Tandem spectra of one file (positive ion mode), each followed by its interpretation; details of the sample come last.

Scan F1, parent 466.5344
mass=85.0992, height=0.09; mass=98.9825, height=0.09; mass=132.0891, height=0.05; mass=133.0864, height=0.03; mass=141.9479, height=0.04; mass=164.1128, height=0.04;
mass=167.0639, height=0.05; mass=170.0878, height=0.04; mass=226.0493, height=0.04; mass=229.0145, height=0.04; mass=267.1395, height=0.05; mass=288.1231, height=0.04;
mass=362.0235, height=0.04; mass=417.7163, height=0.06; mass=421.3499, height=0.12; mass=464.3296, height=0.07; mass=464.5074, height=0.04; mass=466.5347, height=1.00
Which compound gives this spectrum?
By mass alone: 133.0864 C6H13O3+. Commonly read as 133.0864 (polyethylene glycol unit), though other structures fit. No confident formula. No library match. Observed at 568 s.

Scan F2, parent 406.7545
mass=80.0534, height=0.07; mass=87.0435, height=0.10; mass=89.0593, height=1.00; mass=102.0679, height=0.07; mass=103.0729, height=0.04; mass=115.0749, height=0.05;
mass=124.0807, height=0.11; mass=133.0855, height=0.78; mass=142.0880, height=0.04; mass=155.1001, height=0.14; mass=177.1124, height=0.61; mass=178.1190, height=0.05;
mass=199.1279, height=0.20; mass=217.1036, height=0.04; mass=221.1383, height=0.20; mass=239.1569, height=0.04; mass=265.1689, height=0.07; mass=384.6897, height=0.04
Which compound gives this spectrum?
By mass alone: 89.0593 C4H9O2+, 87.0435 C4H7O2+. Commonly read as 89.0593 (polyethylene glycol unit), though other structures fit. No confident formula. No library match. Observed at 197 s.

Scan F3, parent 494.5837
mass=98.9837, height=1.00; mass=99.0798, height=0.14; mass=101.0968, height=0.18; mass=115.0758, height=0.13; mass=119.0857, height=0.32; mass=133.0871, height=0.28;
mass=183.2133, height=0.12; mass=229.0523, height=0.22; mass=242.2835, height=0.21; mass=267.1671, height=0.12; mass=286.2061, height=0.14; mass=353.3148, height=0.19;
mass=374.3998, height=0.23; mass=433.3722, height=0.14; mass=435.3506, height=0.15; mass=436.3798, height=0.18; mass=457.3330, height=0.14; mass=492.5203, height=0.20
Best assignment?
By mass alone: 119.0857 C9H11+, 115.0758 C6H11O2+, 101.0968 C6H13O+. No confident formula. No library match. Observed at 535 s.

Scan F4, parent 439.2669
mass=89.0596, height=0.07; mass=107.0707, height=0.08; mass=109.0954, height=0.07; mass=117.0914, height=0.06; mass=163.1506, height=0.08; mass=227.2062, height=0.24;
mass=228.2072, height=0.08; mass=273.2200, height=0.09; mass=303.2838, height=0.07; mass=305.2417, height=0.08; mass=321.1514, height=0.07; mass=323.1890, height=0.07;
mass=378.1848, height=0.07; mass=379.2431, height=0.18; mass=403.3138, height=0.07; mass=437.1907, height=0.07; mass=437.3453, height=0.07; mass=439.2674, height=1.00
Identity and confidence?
By mass alone: 117.0914 C6H13O2+, 107.0707 C4H11O3+, 89.0596 C4H9O2+. Commonly read as 89.0596 (polyethylene glycol unit), though other structures fit. No confident formula. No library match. Observed at 391 s.

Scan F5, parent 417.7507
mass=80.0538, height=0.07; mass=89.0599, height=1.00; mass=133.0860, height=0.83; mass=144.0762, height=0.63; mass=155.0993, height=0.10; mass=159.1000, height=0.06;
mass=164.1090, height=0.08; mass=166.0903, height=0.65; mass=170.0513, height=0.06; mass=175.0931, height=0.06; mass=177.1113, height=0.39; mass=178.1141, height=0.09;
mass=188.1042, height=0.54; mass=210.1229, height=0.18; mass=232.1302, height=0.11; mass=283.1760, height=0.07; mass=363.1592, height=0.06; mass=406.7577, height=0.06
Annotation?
By mass alone: 144.0762 C5H10N3O2+, 133.0860 C6H13O3+, 89.0599 C4H9O2+. Commonly read as 133.0860 (polyethylene glycol unit), 89.0599 (polyethylene glycol unit), though other structures fit. No confident formula. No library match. Observed at 197 s.

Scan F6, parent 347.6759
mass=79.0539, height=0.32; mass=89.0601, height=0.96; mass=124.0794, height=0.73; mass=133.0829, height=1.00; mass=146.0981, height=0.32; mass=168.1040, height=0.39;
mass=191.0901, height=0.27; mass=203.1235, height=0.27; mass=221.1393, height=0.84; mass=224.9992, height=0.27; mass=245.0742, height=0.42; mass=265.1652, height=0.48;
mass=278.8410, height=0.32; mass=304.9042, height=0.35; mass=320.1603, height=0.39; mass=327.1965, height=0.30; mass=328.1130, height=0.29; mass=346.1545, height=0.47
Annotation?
By mass alone: 89.0601 C4H9O2+, 79.0539 C6H7+. Commonly read as 89.0601 (polyethylene glycol unit), though other structures fit. No confident formula. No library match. Observed at 185 s.

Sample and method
Source: Homo sapiens
MS platform: maXis impact HD
Method: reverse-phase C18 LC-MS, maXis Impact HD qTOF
Material: stool (fecal swab)
Extract: 90% ethanol-water
Title: American Gut Phase 1 - Metabolomics
Repository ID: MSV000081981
